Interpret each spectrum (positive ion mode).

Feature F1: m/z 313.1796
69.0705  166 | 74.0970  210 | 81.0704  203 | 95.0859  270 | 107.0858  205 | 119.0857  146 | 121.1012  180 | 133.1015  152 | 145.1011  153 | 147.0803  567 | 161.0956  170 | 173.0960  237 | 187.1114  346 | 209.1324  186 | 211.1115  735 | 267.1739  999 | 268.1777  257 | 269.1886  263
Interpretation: Likely formula C20H24O3 ([M+H]+, ion C20H25O3+). (p = 0.71). Elutes at 288 s.
Fragment ions: m/z 69.0705 C5H9+ | m/z 81.0704 C6H9+ | m/z 95.0859 C7H11+ | m/z 107.0858 C8H11+ | m/z 119.0857 C9H11+ (C11H14O3 lost) | m/z 147.0803 C10H11O+ (C10H14O2 lost) | m/z 161.0956 C11H13O+ (C9H12O2 lost) | m/z 173.0960 C12H13O+ (C8H12O2 lost) | m/z 187.1114 C13H15O+ (C7H10O2 lost) | m/z 209.1324 C16H17+ (C4H8O3 lost) | m/z 211.1115 C15H15O+ (C5H10O2 lost) | m/z 267.1739 C19H23O+ (CH2O2 lost)

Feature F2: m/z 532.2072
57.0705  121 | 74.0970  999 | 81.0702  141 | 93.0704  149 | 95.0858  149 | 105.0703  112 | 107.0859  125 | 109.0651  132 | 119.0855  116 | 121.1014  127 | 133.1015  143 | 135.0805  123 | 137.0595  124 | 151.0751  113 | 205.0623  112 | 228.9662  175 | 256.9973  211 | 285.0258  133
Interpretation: Small ions: 135.0805 C9H11O+, 119.0855 C9H11+, 109.0651 C7H9O+, 107.0859 C8H11+, 105.0703 C8H9+, 95.0858 C7H11+, 93.0704 C7H9+, 81.0702 C6H9+. Elutes at 290 s.

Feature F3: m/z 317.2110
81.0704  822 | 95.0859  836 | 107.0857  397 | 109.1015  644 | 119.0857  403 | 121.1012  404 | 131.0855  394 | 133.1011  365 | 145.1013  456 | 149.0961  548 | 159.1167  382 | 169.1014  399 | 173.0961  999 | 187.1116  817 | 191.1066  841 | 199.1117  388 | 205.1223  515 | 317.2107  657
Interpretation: Likely formula C20H28O3 ([M+H]+, ion C20H29O3+). (p = 0.72). Elutes at 291 s.
Fragment ions: m/z 81.0704 C6H9+ | m/z 95.0859 C7H11+ | m/z 107.0857 C8H11+ | m/z 109.1015 C8H13+ | m/z 119.0857 C9H11+ (C11H18O3 lost) | m/z 149.0961 C10H13O+ (C10H16O2 lost) | m/z 169.1014 C13H13+ (C7H16O3 lost) | m/z 173.0961 C12H13O+ (C8H16O2 lost) | m/z 187.1116 C13H15O+ (C7H14O2 lost) | m/z 191.1066 C12H15O2+ (C8H14O lost) | m/z 199.1117 C14H15O+ (C6H14O2 lost) | m/z 205.1223 C13H17O2+ (C7H12O lost) | m/z 317.2107 precursor

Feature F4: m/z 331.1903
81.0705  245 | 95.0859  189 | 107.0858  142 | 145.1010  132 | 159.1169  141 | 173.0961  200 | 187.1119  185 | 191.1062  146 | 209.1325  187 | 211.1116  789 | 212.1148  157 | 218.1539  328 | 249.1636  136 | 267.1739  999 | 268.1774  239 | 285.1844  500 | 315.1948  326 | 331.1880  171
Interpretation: Tentatively 15-Hydroxy-7-oxodehydroabietic acid, CC(C)(O)c1ccc2c(c1)C(=O)CC1C(C)(C(=O)O)CCCC21C or a related isomer (C20H26O4, [M+H]+). (p = 0.65). Elutes at 291 s.
Possible structures for C20H26O4 [M+H]+ (probability): 15-Hydroxy-7-oxodehydroabietic acid, CC(C)(O)c1ccc2c(c1)C(=O)CC1C(C)(C(=O)O)CCCC21C 24% | C=C(CO)c1ccc2c(c1)C(O)CC1C(C)(C(=O)O)CCCC21C 12% | none of these 64%
Fragment ions: m/z 81.0705 C6H9+ | m/z 95.0859 C7H11+ | m/z 107.0858 C8H11+ | m/z 173.0961 C12H13O+ (C8H14O3 lost) | m/z 187.1119 C13H15O+ (C7H12O3 lost) | m/z 191.1062 C12H15O2+ (C8H12O2 lost) | m/z 209.1325 C16H17+ (C4H10O4 lost) | m/z 211.1116 C15H15O+ (C5H12O3 lost) | m/z 249.1636 C19H21+ (CH6O4 lost) | m/z 267.1739 C19H23O+ (CH2O2 + H2O lost) | m/z 285.1844 C19H25O2+ (CH2O2 lost) | m/z 331.1880 precursor

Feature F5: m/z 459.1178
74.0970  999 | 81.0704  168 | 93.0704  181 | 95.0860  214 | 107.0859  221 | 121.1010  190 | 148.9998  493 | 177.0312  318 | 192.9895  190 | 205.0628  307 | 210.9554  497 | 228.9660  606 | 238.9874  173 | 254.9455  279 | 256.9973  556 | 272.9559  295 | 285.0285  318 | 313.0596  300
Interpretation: Precursor loses C6H10O4 to 313.0596. Small ions: 107.0859 C8H11+, 95.0860 C7H11+, 93.0704 C7H9+, 81.0704 C6H9+. Elutes at 294 s.

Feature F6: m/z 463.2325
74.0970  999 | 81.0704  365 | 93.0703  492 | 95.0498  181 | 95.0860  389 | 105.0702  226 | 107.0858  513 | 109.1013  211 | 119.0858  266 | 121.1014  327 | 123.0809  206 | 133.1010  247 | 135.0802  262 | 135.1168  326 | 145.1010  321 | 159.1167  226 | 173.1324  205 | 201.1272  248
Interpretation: The ion is C25H35O8+. (p = 0.95). Elutes at 297 s.
Fragment ions: m/z 81.0704 C6H9+ | m/z 93.0703 C7H9+ | m/z 95.0498 C6H7O+ | m/z 95.0860 C7H11+ | m/z 105.0702 C8H9+ | m/z 107.0858 C8H11+ | m/z 109.1013 C8H13+ | m/z 119.0858 C9H11+ | m/z 123.0809 C8H11O+ | m/z 135.0802 C9H11O+ | m/z 173.1324 C13H17+ | m/z 201.1272 C14H17O+

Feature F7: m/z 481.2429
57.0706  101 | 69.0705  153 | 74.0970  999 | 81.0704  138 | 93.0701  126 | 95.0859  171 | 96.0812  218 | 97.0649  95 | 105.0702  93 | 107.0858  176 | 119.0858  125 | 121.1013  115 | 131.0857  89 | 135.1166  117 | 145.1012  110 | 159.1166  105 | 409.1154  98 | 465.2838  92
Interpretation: The ion is C25H37O9+. This ion alone may not settle the call. (p = 0.93). Elutes at 297 s.
Fragment ions: m/z 57.0706 C4H9+ | m/z 69.0705 C5H9+ | m/z 81.0704 C6H9+ | m/z 93.0701 C7H9+ | m/z 95.0859 C7H11+ | m/z 97.0649 C6H9O+ | m/z 105.0702 C8H9+ | m/z 107.0858 C8H11+ | m/z 119.0858 C9H11+

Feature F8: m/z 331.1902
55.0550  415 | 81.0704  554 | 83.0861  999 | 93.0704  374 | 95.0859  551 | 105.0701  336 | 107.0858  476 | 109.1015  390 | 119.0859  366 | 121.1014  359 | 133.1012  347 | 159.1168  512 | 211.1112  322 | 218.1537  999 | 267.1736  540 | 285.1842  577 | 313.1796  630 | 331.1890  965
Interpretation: The ion is C20H27O4+. (p = 0.99). Elutes at 297 s.
Fragment ions: m/z 55.0550 C4H7+ | m/z 81.0704 C6H9+ | m/z 83.0861 C6H11+ | m/z 93.0704 C7H9+ | m/z 95.0859 C7H11+ | m/z 105.0701 C8H9+ | m/z 107.0858 C8H11+ | m/z 109.1015 C8H13+ | m/z 119.0859 C9H11+ | m/z 211.1112 C15H15O+ (C5H12O3 lost) | m/z 285.1842 C19H25O2+ (CH2O2 lost) | m/z 313.1796 C20H25O3+ (H2O lost) | m/z 331.1890 precursor

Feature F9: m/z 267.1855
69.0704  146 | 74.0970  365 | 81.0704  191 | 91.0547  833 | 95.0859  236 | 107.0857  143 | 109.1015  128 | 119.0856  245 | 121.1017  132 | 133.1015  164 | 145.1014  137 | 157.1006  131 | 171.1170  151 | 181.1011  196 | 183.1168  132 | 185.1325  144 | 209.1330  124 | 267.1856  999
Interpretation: Likely formula C18H22N2 ([M+H]+, ion C18H23N2+). This scan alone may not settle the call. (p = 0.79). Elutes at 298 s.
Fragment ions: m/z 69.0704 C5H9+ (C13H14N2 lost) | m/z 74.0970 C4H12N+ (C14H11N lost) | m/z 81.0704 C6H9+ (C12H14N2 lost) | m/z 91.0547 C7H7+ (C11H16N2 lost) | m/z 95.0859 C7H11+ (C11H12N2 lost) | m/z 107.0857 C8H11+ (C10H12N2 lost) | m/z 109.1015 C8H13+ (C10H10N2 lost) | m/z 119.0856 C9H11+ (C9H12N2 lost) | m/z 157.1006 C12H13+ (C6H10N2 lost) | m/z 171.1170 C13H15+ (C5H8N2 lost) | m/z 181.1011 C14H13+ (C4H10N2 lost) | m/z 183.1168 C14H15+ (C4H8N2 lost) | m/z 185.1325 C14H17+ (C4H6N2 lost) | m/z 209.1330 C16H17+ (C2H6N2 lost) | m/z 267.1856 precursor

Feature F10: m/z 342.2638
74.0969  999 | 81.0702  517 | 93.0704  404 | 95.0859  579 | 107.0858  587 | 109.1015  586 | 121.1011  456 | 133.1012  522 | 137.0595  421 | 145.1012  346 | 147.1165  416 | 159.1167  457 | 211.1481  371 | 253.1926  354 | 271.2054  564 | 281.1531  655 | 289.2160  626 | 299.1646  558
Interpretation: Best ion formula, uncertain: C19H36NO4+. (p = 0.60). Elutes at 298 s.
Fragment ions: m/z 74.0969 C4H12N+ | m/z 81.0702 C6H9+ | m/z 93.0704 C7H9+ | m/z 95.0859 C7H11+ | m/z 107.0858 C8H11+ | m/z 109.1015 C8H13+ | m/z 137.0595 C8H9O2+ | m/z 211.1481 C16H19+ (C3H17NO4 lost) | m/z 271.2054 C19H27O+ (H9NO3 lost) | m/z 289.2160 C19H29O2+ (2 H2O + NH3 lost)

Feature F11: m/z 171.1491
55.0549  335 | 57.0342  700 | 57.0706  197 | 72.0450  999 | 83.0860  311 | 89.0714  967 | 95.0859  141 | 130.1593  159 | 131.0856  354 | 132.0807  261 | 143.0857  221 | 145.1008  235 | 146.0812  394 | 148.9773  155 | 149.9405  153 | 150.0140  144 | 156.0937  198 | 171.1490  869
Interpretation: Likely formula C9H18N2O ([M+H]+, ion C9H19N2O+). (p = 0.78). Elutes at 299 s.
Fragment ions: m/z 55.0549 C4H7+ (C5H12N2O lost) | m/z 57.0342 C3H5O+ (C6H14N2 lost) | m/z 57.0706 C4H9+ (C5H10N2O lost) | m/z 72.0450 C3H6NO+ (C6H13N lost) | m/z 83.0860 C6H11+ (C3H8N2O lost) | m/z 89.0714 C3H9N2O+ (C6H10 lost) | m/z 95.0859 C7H11+ (C2H8N2O lost) | m/z 171.1490 precursor

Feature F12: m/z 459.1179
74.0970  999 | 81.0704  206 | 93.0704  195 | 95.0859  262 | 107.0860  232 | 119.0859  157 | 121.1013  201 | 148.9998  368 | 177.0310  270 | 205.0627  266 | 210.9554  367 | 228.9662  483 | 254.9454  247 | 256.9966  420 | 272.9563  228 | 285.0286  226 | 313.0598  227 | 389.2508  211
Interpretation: Precursor loses C6H10O4 to 313.0598. Small ions: 119.0859 C9H11+, 107.0860 C8H11+, 95.0859 C7H11+, 93.0704 C7H9+, 81.0704 C6H9+. Elutes at 300 s.

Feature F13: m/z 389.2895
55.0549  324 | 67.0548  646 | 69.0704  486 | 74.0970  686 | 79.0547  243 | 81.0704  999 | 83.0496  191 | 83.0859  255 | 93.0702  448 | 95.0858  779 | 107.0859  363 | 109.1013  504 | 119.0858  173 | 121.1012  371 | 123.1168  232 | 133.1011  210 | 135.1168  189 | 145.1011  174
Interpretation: Tentatively the lipid MG 18:1;O2 (C21H40O6, [M+H]+). (p = 0.55). Elutes at 300 s.
Fragment ions: m/z 55.0549 C4H7+ | m/z 67.0548 C5H7+ | m/z 69.0704 C5H9+ | m/z 79.0547 C6H7+ | m/z 81.0704 C6H9+ | m/z 83.0496 C5H7O+ | m/z 83.0859 C6H11+ | m/z 93.0702 C7H9+ | m/z 95.0858 C7H11+ | m/z 107.0859 C8H11+ | m/z 109.1013 C8H13+ | m/z 119.0858 C9H11+

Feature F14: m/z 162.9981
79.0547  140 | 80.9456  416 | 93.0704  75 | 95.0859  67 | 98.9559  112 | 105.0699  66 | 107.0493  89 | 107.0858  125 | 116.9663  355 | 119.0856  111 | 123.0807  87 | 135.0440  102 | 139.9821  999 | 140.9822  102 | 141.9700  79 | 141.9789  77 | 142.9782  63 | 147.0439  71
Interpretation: Reads as inorganic or metal-containing ion. This scan alone may not settle the call. (p = 0.78). Elutes at 301 s.

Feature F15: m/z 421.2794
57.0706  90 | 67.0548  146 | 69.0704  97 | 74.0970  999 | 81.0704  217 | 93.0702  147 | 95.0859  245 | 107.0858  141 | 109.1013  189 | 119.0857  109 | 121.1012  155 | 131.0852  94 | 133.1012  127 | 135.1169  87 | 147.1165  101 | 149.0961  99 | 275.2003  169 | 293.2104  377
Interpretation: Best ion formula, uncertain: C21H41O8+. This ion alone may not settle the call. (p = 0.69). Elutes at 304 s.
Fragment ions: m/z 57.0706 C4H9+ | m/z 67.0548 C5H7+ | m/z 69.0704 C5H9+ | m/z 81.0704 C6H9+ | m/z 93.0702 C7H9+ | m/z 95.0859 C7H11+ | m/z 107.0858 C8H11+ | m/z 109.1013 C8H13+ | m/z 119.0857 C9H11+ | m/z 149.0961 C10H13O+ | m/z 275.2003 C18H27O2+ (C3H14O6 lost) | m/z 293.2104 C18H29O3+ (C3H12O5 lost)

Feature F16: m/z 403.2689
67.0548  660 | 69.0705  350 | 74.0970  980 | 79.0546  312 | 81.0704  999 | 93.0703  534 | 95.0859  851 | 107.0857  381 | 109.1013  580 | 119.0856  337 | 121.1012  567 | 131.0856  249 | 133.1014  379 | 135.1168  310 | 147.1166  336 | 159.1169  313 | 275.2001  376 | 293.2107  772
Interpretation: Tentatively the lipid MG 18:2;O3 (C21H38O7, [M+H]+). (p = 0.69). Elutes at 304 s.
Fragment ions: m/z 67.0548 C5H7+ | m/z 69.0705 C5H9+ | m/z 79.0546 C6H7+ | m/z 81.0704 C6H9+ | m/z 93.0703 C7H9+ | m/z 95.0859 C7H11+ | m/z 107.0857 C8H11+ | m/z 109.1013 C8H13+ | m/z 119.0856 C9H11+ | m/z 275.2001 C18H27O2+ (C3H12O5 lost) | m/z 293.2107 C18H29O3+ (C3H10O4 lost)

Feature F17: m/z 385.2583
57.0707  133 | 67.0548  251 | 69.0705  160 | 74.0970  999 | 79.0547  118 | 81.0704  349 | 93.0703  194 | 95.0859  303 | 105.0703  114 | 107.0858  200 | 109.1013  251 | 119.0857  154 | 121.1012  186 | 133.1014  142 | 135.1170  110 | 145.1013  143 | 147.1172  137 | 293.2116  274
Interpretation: Best ion formula, uncertain: C21H37O6+. This ion alone may not settle the call. (p = 0.67). Elutes at 304 s.
Fragment ions: m/z 57.0707 C4H9+ | m/z 67.0548 C5H7+ | m/z 69.0705 C5H9+ | m/z 79.0547 C6H7+ | m/z 81.0704 C6H9+ | m/z 93.0703 C7H9+ | m/z 95.0859 C7H11+ | m/z 105.0703 C8H9+ | m/z 107.0858 C8H11+ | m/z 109.1013 C8H13+ | m/z 119.0857 C9H11+ | m/z 293.2116 C18H29O3+ (C3H8O3 lost)

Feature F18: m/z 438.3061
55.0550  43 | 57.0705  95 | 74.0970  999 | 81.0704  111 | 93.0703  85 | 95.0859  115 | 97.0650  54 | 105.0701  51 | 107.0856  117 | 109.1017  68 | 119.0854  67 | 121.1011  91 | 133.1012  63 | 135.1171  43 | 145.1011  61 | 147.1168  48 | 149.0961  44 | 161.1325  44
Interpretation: Tentative formulas, best first: C21H44NO8+ (score 0.78, explains 91%). If C21H44NO8+: main product ions: 161.1325 C12H17+, 149.0961 C10H13O+, 119.0854 C9H11+, 109.1017 C8H13+, 107.0856 C8H11+, 105.0701 C8H9+, 97.0650 C6H9O+, 95.0859 C7H11+, 93.0703 C7H9+, 81.0704 C6H9+, 57.0705 C4H9+, 55.0550 C4H7+. Elutes at 304 s.

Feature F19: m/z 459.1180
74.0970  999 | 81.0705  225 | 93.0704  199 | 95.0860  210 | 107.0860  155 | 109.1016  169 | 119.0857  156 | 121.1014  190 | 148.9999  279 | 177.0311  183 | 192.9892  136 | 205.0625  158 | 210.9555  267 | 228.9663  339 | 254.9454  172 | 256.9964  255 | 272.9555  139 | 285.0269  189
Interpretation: Small ions: 119.0857 C9H11+, 109.1016 C8H13+, 107.0860 C8H11+, 95.0860 C7H11+. Elutes at 306 s.

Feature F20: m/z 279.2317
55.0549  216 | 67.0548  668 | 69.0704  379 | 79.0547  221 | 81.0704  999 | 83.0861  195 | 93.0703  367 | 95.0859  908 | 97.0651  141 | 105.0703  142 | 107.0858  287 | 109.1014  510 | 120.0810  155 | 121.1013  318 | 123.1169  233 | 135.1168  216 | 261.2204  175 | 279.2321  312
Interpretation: Precursor loses H2O to 261.2204. Small ions: 109.1014 C8H13+, 107.0858 C8H11+, 105.0703 C8H9+, 97.0651 C6H9O+, 95.0859 C7H11+, 93.0703 C7H9+, 83.0861 C6H11+, 81.0704 C6H9+, 79.0547 C6H7+. Elutes at 307 s.

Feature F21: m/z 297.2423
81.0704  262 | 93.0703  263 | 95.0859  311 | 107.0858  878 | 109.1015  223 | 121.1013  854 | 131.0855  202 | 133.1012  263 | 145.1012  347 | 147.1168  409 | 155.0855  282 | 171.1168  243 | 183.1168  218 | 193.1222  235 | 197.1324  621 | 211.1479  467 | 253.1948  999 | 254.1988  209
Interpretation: The ion is C18H33O3+. (p = 0.98). Elutes at 307 s.
Fragment ions: m/z 81.0704 C6H9+ | m/z 93.0703 C7H9+ | m/z 95.0859 C7H11+ | m/z 107.0858 C8H11+ (C10H22O3 lost) | m/z 109.1015 C8H13+ (C10H20O3 lost)

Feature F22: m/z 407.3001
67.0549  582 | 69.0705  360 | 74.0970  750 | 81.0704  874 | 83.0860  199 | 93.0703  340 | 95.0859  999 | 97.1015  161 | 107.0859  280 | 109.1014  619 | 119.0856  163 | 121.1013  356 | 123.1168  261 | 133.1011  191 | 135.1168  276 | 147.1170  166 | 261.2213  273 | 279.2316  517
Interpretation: Tentatively the lipid MG 18:0;O3 (C21H42O7, [M+H]+). (p = 0.51). Elutes at 307 s.
Fragment ions: m/z 67.0549 C5H7+ | m/z 69.0705 C5H9+ | m/z 81.0704 C6H9+ | m/z 83.0860 C6H11+ | m/z 93.0703 C7H9+ | m/z 95.0859 C7H11+ | m/z 97.1015 C7H13+ | m/z 107.0859 C8H11+ | m/z 109.1014 C8H13+ | m/z 119.0856 C9H11+ | m/z 261.2213 C18H29O+ (C3H14O6 lost) | m/z 279.2316 C18H31O2+ (C3H12O5 lost)

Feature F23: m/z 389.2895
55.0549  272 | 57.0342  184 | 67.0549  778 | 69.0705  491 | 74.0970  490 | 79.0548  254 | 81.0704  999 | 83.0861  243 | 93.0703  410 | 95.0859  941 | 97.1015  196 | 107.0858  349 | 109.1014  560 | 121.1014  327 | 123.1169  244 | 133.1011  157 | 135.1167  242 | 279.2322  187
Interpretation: Tentatively the lipid MG 18:1;O2 (C21H40O6, [M+H]+). (p = 0.56). Elutes at 308 s.
Fragment ions: m/z 55.0549 C4H7+ | m/z 57.0342 C3H5O+ | m/z 67.0549 C5H7+ | m/z 69.0705 C5H9+ | m/z 79.0548 C6H7+ | m/z 81.0704 C6H9+ | m/z 83.0861 C6H11+ | m/z 93.0703 C7H9+ | m/z 95.0859 C7H11+ | m/z 97.1015 C7H13+ | m/z 107.0858 C8H11+ | m/z 109.1014 C8H13+ | m/z 279.2322 C18H31O2+ (C3H10O4 lost)

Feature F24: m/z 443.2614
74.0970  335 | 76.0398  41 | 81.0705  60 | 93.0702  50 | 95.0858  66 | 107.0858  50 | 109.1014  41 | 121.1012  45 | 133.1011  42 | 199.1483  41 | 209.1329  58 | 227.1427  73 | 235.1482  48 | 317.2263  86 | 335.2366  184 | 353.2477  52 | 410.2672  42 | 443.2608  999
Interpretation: Small ions: 109.1014 C8H13+, 107.0858 C8H11+, 95.0858 C7H11+, 93.0702 C7H9+, 76.0398 C2H6NO2+. Elutes at 311 s.

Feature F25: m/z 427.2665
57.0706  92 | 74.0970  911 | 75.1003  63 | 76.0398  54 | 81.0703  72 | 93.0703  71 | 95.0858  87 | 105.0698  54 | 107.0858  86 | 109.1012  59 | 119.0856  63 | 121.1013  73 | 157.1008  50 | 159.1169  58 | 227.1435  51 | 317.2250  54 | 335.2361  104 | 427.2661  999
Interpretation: Small ions: 119.0856 C9H11+, 109.1012 C8H13+, 107.0858 C8H11+, 105.0698 C8H9+, 95.0858 C7H11+, 93.0703 C7H9+, 81.0703 C6H9+, 76.0398 C2H6NO2+, 74.0970 C4H12N+. Elutes at 312 s.

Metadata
Source given for the study: environmental samples
Mass spectrometer: Q Exactive HF
Preparation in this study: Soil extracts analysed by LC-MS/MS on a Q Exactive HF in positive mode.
Material: forest soil
Method: positive mode LC-MS/MS, Q Exactive HF
Setting: forest
Study: Tuebingen Forest Soil Meta-Metabolome
MassIVE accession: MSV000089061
